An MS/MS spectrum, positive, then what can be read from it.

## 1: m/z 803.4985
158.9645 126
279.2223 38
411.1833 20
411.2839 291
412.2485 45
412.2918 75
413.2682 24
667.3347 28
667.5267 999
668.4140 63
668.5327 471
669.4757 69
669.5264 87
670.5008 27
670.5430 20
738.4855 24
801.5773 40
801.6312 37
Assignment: Tentative composition C44H77KO8P+. This ion alone may not settle the call. Retention 10.2 min.

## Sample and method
Source given for the study: animalia
MS platform: maXis
Preparation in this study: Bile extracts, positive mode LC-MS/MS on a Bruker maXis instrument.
This injection: material: bile; method: positive mode LC-MS/MS, maXis
Project: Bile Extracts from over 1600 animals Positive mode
